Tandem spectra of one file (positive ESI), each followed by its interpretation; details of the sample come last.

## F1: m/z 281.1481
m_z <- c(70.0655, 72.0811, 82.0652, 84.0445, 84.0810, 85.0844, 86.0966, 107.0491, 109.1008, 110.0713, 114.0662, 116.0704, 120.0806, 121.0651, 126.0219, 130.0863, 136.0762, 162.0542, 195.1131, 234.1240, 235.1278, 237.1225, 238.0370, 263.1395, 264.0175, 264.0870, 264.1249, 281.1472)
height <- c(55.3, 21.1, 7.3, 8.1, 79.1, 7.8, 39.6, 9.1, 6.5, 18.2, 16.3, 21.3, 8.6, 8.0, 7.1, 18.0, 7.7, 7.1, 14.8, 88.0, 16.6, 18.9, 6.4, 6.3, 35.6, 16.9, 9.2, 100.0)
Composition C12H22N2NaO4+; not identified further. This scan alone may not settle the call. (p = 0.91). tR 1.6 min.
Annotated peaks: 281.1472 precursor; 195.1131 C10H15N2O2+ (C2H7NaO2 lost); 162.0542 C9H8NO2+; 136.0762 C8H10NO+; 130.0863 C6H12NO2+; 121.0651 C8H9O+; 120.0806 C8H10N+; 116.0704 C5H10NO2+; 109.1008 C8H13+; 107.0491 C7H7O+; 86.0966 C5H12N+; 84.0810 C5H10N+; 84.0445 C4H6NO+; 82.0652 C5H8N+; 72.0811 C4H10N+; 70.0655 C4H8N+

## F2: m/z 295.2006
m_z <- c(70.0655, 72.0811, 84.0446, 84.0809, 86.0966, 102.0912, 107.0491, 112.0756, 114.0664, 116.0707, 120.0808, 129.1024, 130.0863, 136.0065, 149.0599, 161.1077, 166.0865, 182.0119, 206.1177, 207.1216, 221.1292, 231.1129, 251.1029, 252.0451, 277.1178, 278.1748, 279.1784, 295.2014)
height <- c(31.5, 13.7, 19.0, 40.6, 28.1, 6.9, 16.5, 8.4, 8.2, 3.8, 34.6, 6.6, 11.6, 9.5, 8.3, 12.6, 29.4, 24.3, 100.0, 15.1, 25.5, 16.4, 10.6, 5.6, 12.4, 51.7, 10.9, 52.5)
Composition C16H27N2O3+; not identified further. This scan alone may not settle the call. (p = 0.91). tR 1.6 min.
Annotated peaks: 295.2014 precursor; 278.1748 C16H24NO3+ (NH3 lost); 221.1292 C12H17N2O2+ (C4H10O lost); 206.1177 C12H16NO2+ (C4H11NO lost); 166.0865 C9H12NO2+; 161.1077 C10H13N2+; 149.0599 C9H9O2+; 130.0863 C6H12NO2+; 129.1024 C6H13N2O+; 120.0808 C8H10N+; 112.0756 C6H10NO+; 107.0491 C7H7O+; 102.0912 C5H12NO+; 86.0966 C5H12N+; 84.0809 C5H10N+; 84.0446 C4H6NO+; 72.0811 C4H10N+; 70.0655 C4H8N+

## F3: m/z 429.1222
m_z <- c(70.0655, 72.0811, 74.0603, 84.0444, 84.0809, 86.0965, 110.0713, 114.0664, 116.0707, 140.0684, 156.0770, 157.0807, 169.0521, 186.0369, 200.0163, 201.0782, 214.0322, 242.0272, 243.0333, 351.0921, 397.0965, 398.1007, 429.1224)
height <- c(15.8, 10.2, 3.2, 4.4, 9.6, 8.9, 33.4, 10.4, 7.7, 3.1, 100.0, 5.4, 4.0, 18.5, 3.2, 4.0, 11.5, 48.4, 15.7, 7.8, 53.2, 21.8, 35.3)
Losses from the precursor: CH4O to 397.0965. By mass alone: 116.0707 C5H10NO2+, 86.0965 C5H12N+, 84.0809 C5H10N+, 72.0811 C4H10N+, 70.0655 C4H8N+. Often a marker: 70.0655 (proline immonium); isomers are possible. Ranked ion formulas (unconfirmed): C20H21N4O5S+ (score 0.35, explains 91%). tR 1.6 min.

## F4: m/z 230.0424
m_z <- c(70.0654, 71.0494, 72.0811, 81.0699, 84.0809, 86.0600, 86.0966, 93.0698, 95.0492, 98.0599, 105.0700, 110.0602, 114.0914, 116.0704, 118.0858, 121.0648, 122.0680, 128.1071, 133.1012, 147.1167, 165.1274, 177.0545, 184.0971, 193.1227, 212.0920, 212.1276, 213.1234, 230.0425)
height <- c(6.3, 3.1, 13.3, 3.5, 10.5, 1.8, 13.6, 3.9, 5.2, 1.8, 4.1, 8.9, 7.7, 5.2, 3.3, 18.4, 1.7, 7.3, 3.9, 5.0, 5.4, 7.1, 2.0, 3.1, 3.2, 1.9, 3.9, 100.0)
Best ion formula, uncertain: C10H9NNaO4+. Another ion of the same compound would help confirm this. tR 1.5 min.

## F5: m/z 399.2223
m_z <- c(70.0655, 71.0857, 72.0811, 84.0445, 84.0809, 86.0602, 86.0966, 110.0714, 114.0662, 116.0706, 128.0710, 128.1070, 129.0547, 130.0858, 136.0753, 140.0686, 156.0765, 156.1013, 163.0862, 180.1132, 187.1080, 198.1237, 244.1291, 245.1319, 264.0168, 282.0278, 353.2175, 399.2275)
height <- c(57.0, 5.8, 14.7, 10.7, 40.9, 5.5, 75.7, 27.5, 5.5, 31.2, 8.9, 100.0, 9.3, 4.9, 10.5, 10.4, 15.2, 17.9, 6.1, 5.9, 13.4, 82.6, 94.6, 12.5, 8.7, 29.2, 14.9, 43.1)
Likely formula C18H30N4O6 ([M+H]+, ion C18H31N4O6+). (p = 0.77). tR 1.5 min.
Annotated peaks: 399.2275 precursor; 353.2175 C17H29N4O4+ (CH2O2 lost); 244.1291 C10H18N3O4+; 198.1237 C9H16N3O2+; 187.1080 C8H15N2O3+; 180.1132 C9H14N3O+; 163.0862 C9H11N2O+; 156.1013 C8H14NO2+; 156.0765 C6H10N3O2+; 140.0686 C5H8N4O+•; 136.0753 C8H10NO+; 130.0858 C6H12NO2+; 129.0547 C6H9O3+; 128.1070 C7H14NO+; 128.0710 C6H10NO2+; 116.0706 C5H10NO2+; 114.0662 C4H8N3O+; 110.0714 C5H8N3+; 86.0966 C5H12N+; 86.0602 C4H8NO+; 84.0809 C5H10N+; 84.0445 C4H6NO+; 72.0811 C4H10N+; 71.0857 C5H11+; 70.0655 C4H8N+

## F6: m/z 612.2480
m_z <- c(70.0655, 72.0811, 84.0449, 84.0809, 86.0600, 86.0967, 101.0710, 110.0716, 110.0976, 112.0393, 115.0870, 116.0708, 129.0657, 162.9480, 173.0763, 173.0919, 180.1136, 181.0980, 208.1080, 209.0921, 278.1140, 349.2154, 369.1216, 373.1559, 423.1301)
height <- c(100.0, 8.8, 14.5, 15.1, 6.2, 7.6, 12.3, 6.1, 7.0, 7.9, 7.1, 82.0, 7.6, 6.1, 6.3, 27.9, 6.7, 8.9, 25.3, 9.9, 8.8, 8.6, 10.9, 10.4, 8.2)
Likely formula C25H37N7O9S ([M+H]+, ion C25H38N7O9S+). (p = 0.72). tR 1.5 min.
Annotated peaks: 423.1301 C13H23N6O8S+; 209.0921 C10H13N2O3+; 208.1080 C10H14N3O2+; 181.0980 C9H13N2O2+; 180.1136 C9H14N3O+; 173.0919 C7H13N2O3+; 129.0657 C5H9N2O2+; 116.0708 C5H10NO2+; 115.0870 C5H11N2O+; 112.0393 C5H6NO2+; 110.0716 C5H8N3+; 101.0710 C4H9N2O+; 86.0967 C5H12N+; 86.0600 C4H8NO+; 84.0809 C5H10N+; 84.0449 C4H6NO+; 72.0811 C4H10N+; 70.0655 C4H8N+

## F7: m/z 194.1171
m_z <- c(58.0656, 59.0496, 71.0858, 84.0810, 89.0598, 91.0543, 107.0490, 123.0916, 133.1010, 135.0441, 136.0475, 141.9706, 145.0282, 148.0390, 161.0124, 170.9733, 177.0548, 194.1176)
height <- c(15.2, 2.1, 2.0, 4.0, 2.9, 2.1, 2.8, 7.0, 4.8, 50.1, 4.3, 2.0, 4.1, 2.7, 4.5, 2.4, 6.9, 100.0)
Likely formula C11H15NO2 ([M+H]+, ion C11H16NO2+). (p = 0.82). tR 1.6 min.
Annotated peaks: 194.1176 precursor; 135.0441 C8H7O2+ (C3H9N lost); 133.1010 C10H13+ (CH3NO2 lost); 107.0490 C7H7O+ (C4H9NO lost); 91.0543 C7H7+; 84.0810 C5H10N+; 71.0858 C5H11+; 59.0496 C3H7O+; 58.0656 C3H8N+

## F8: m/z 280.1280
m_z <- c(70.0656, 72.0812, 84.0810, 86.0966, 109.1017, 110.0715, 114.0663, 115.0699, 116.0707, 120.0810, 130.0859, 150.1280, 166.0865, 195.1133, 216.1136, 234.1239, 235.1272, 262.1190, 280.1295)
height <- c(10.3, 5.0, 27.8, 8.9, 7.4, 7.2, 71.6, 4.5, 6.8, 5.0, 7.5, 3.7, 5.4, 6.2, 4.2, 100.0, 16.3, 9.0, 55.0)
Likely formula C13H17N3O4 ([M+H]+, ion C13H18N3O4+). (p = 0.75). tR 1.6 min.
Annotated peaks: 280.1295 precursor; 262.1190 C13H16N3O3+ (H2O lost); 234.1239 C12H16N3O2+ (CH2O2 lost); 216.1136 C12H14N3O+ (CH2O2 + H2O lost); 195.1133 C10H15N2O2+ (C3H3NO2 lost); 166.0865 C9H12NO2+; 130.0859 C6H12NO2+; 120.0810 C8H10N+; 114.0663 C4H8N3O+; 110.0715 C5H8N3+; 109.1017 C8H13+; 86.0966 C5H12N+; 84.0810 C5H10N+; 72.0812 C4H10N+; 70.0656 C4H8N+

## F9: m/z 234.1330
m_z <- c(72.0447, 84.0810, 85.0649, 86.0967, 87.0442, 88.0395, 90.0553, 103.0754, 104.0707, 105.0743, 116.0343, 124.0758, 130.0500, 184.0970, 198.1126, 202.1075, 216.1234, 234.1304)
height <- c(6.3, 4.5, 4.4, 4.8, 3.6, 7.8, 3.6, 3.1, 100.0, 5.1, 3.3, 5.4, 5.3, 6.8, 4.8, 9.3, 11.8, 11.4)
Tentatively Methyl pantothenate, COC(=O)CCNC(=O)C(O)C(C)(C)CO (C10H19NO5, [M+H]+). Likely class: Carboxylic acids and derivatives. (p = 0.65). tR 1.6 min.
Chance of each structure for C10H19NO5 [M+H]+: 65% Methyl pantothenate, COC(=O)CCNC(=O)C(O)C(C)(C)CO; 35% something else
Annotated peaks: 216.1234 C10H18NO4+ (H2O lost); 202.1075 C9H16NO4+ (CH4O lost); 198.1126 C10H16NO3+ (2 H2O lost); 184.0970 C9H14NO3+ (CH6O2 lost); 130.0500 C5H8NO3+; 124.0758 C7H10NO+; 104.0707 C4H10NO2+; 88.0395 C3H6NO2+; 86.0967 C5H12N+; 85.0649 C5H9O+; 84.0810 C5H10N+; 72.0447 C3H6NO+

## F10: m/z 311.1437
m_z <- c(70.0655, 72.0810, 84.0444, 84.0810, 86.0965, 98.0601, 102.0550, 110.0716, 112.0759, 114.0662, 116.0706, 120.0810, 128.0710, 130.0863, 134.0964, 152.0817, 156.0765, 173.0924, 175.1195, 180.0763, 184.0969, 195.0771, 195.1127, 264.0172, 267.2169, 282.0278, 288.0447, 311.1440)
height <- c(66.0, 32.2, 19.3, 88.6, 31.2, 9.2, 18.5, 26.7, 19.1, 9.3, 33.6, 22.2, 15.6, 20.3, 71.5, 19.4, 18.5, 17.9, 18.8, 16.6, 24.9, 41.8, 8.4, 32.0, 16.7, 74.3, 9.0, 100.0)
By mass alone: 156.0765 C6H10N3O2+, 152.0817 C7H10N3O+, 134.0964 C9H12N+, 128.0710 C6H10NO2+, 120.0810 C8H10N+, 116.0706 C5H10NO2+, 112.0759 C6H10NO+, 102.0550 C4H8NO2+, 86.0965 C5H12N+, 84.0810 C5H10N+, 84.0444 C4H6NO+, 72.0810 C4H10N+, 70.0655 C4H8N+. Often a marker: 120.0810 (phenylalanine immonium), 86.0965 (leucine or isoleucine immonium), 84.0810 (lysine or pipecolate immonium); isomers are possible. tR 1.5 min.

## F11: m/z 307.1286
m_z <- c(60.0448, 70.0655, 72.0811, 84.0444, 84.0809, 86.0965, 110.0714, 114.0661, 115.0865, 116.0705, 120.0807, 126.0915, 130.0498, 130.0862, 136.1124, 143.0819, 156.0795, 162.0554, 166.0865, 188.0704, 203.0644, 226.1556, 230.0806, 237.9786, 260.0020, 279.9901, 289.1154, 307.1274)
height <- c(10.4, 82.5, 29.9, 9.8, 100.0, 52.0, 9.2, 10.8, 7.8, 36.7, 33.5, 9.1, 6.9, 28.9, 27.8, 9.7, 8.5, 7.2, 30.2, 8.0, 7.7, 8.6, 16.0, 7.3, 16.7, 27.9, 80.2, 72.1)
Best ion formula, uncertain: C15H19N2O5+. (p = 0.70). tR 1.5 min.
Annotated peaks: 307.1274 precursor; 230.0806 C13H12NO3+ (C2H7NO2 lost); 188.0704 C11H10NO2+; 166.0865 C9H12NO2+; 162.0554 C9H8NO2+; 143.0819 C6H11N2O2+; 136.1124 C9H14N+; 130.0862 C6H12NO2+; 130.0498 C5H8NO3+; 126.0915 C7H12NO+; 120.0807 C8H10N+; 116.0705 C5H10NO2+; 115.0865 C5H11N2O+; 86.0965 C5H12N+; 84.0809 C5H10N+; 84.0444 C4H6NO+; 72.0811 C4H10N+; 70.0655 C4H8N+; 60.0448 C2H6NO+

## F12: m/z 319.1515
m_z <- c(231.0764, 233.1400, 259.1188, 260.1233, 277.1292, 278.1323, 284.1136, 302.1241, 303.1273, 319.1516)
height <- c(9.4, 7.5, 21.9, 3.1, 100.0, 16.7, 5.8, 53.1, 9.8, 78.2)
Best ion formula, uncertain: C14H19N6O3+. (p = 0.77). tR 1.6 min.
Annotated peaks: 319.1516 precursor; 302.1241 C14H16N5O3+ (NH3 lost); 284.1136 C14H14N5O2+ (H2O + NH3 lost); 277.1292 C13H17N4O3+ (CH2N2 lost); 259.1188 C13H15N4O2+ (CH4N2O lost); 233.1400 C12H17N4O+ (C2H2N2O2 lost); 231.0764 C12H11N2O3+ (C2H8N4 lost)

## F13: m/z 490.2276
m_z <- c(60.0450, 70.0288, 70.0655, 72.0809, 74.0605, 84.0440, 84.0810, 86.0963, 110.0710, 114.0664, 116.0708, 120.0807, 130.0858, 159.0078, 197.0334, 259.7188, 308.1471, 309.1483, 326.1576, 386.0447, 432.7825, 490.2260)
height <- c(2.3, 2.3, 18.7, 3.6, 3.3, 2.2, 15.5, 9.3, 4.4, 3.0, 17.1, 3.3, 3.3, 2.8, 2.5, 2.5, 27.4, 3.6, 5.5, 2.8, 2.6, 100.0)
Best ion formula, uncertain: C22H36NO11+. This scan alone may not settle the call. (p = 0.84). tR 1.5 min.
Chance of each structure: 10% C=CC1C(OC2OC(CO)C(O)C(O)C2O)OC=C(C(=O)OC)C1CC(=O)OCC[N+](C)(C)C as [M]+ (in silico); 9% C=C(C)CCOC(=O)CC1C(C(=O)OC)=COC(OC2OC(CO)C(O)C(O)C2O)C1=CC as [M+NH4]+; 81% something else
Annotated peaks: 490.2260 precursor; 130.0858 C6H12NO2+; 120.0807 C8H10N+; 116.0708 C5H10NO2+; 86.0963 C5H12N+; 84.0810 C5H10N+; 84.0440 C4H6NO+; 74.0605 C3H8NO+; 72.0809 C4H10N+; 70.0655 C4H8N+; 70.0288 C3H4NO+; 60.0450 C2H6NO+

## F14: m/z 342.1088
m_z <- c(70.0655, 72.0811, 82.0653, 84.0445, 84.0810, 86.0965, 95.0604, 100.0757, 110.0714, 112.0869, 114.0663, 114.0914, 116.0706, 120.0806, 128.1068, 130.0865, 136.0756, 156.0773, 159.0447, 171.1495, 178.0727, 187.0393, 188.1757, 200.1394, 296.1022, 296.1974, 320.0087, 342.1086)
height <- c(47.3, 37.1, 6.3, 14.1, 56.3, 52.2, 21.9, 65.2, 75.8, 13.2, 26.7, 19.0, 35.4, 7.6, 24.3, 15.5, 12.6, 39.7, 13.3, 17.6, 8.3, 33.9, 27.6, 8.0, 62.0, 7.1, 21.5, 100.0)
Likely formula C17H15N3O5 ([M+H]+, ion C17H16N3O5+). (p = 0.71). tR 1.5 min.
Annotated peaks: 342.1086 precursor; 296.1022 C16H14N3O3+ (CH2O2 lost); 187.0393 C11H7O3+; 178.0727 C9H10N2O2+•; 159.0447 C10H7O2+; 156.0773 C6H10N3O2+; 136.0756 C8H10NO+; 120.0806 C8H10N+; 116.0706 C5H10NO2+; 114.0663 C4H8N3O+; 112.0869 C5H10N3+; 110.0714 C5H8N3+; 100.0757 C5H10NO+; 95.0604 C5H7N2+; 84.0810 C5H10N+; 84.0445 C4H6NO+; 82.0653 C5H8N+; 70.0655 C4H8N+

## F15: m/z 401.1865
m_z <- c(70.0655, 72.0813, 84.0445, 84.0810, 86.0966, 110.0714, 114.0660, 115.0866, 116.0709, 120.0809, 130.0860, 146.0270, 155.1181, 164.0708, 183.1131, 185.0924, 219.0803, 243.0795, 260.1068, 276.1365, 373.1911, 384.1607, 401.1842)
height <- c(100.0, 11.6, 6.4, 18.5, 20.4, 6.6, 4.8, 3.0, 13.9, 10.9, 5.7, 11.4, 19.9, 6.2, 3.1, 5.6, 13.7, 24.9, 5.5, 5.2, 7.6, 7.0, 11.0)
Ranked ion formulas (unconfirmed): C25H25N2O3+ (score 0.56, explains 85%); C17H29N4O5S+ (score 0.16, explains 100%). Top candidate: [M+H]+ of C25H24N2O3. If C25H25N2O3+: fragments: 384.1607 C25H22NO3+, 373.1911 C24H25N2O2+, 260.1068 C18H14NO+, 243.0795 C18H11O+, 219.0803 C16H11O+, 185.0924 C8H13N2O3+, 164.0708 C9H10NO2+, 155.1181 C8H15N2O+, 130.0860 C6H12NO2+, 120.0809 C8H10N+, 116.0709 C5H10NO2+, 86.0966 C5H12N+, 84.0810 C5H10N+, 84.0445 C4H6NO+, 72.0813 C4H10N+, 70.0655 C4H8N+. tR 1.5 min.

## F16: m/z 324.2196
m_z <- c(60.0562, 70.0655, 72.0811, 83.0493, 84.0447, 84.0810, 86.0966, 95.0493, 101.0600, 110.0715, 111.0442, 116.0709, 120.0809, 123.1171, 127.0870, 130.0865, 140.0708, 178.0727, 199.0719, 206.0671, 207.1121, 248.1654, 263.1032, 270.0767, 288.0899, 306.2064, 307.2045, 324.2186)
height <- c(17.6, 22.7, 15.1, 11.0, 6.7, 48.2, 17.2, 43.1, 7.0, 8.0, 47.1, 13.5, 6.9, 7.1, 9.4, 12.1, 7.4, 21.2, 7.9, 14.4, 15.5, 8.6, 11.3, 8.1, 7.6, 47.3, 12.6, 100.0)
By mass alone: 123.1171 C9H15+, 120.0809 C8H10N+, 116.0709 C5H10NO2+, 111.0442 C6H7O2+, 101.0600 C5H9O2+, 95.0493 C6H7O+, 86.0966 C5H12N+, 84.0810 C5H10N+, 84.0447 C4H6NO+, 83.0493 C5H7O+, 72.0811 C4H10N+, 70.0655 C4H8N+. Often a marker: 86.0966 (leucine or isoleucine immonium), 84.0810 (lysine or pipecolate immonium), 70.0655 (proline immonium); isomers are possible. tR 1.6 min.

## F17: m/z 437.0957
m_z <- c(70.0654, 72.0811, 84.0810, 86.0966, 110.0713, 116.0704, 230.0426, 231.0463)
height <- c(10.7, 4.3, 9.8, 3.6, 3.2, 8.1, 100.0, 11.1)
Best ion formula, uncertain: C20H18N2NaO8+. Another ion of the same compound would help confirm this. (p = 0.57). tR 1.5 min.
Annotated peaks: 230.0426 C10H9NNaO4+; 116.0704 C5H10NO2+; 84.0810 C5H10N+; 72.0811 C4H10N+; 70.0654 C4H8N+

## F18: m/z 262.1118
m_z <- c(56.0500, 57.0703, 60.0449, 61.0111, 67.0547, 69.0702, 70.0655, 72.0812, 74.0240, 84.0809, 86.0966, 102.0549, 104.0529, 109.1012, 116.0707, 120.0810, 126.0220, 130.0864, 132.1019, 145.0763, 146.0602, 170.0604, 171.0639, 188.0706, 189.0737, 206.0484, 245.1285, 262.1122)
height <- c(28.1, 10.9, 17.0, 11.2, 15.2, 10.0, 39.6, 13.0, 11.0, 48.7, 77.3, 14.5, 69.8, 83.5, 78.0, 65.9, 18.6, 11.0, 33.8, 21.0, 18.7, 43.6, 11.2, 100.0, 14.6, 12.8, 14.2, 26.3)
Best ion formula, uncertain: C11H20NO4S+. (p = 0.53). tR 1.6 min.
Annotated peaks: 262.1122 precursor; 206.0484 C7H12NO4S+ (C4H8 lost); 146.0602 C9H8NO+; 132.1019 C6H14NO2+; 130.0864 C6H12NO2+; 126.0220 C2H8NO3S+; 120.0810 C8H10N+; 116.0707 C5H10NO2+; 109.1012 C8H13+; 104.0529 C4H10NS+; 102.0549 C4H8NO2+; 86.0966 C5H12N+; 84.0809 C5H10N+; 74.0240 C2H4NO2+; 72.0812 C4H10N+; 70.0655 C4H8N+; 69.0702 C5H9+; 67.0547 C5H7+; 61.0111 C2H5S+; 60.0449 C2H6NO+; 57.0703 C4H9+; 56.0500 C3H6N+

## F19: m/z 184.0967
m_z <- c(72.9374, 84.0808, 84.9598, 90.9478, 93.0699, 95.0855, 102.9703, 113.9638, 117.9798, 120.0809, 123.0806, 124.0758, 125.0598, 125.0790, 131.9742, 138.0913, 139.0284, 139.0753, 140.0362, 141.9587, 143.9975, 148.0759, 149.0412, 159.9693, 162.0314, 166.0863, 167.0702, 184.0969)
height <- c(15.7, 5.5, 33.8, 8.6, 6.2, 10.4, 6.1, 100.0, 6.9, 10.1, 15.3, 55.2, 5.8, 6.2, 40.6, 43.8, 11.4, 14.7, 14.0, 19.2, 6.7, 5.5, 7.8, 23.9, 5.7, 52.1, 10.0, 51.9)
Likely formula C9H13NO3 ([M+H]+, ion C9H14NO3+). Much of the strong signal is not assigned to this ion. tR 1.5 min.

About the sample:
Organism: Mus musculus
MS platform: Q Exactive
Study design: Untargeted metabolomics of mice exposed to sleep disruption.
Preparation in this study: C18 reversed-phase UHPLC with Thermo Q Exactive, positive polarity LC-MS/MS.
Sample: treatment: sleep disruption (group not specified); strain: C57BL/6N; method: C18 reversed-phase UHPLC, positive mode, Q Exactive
Study: ONR MouseStudy
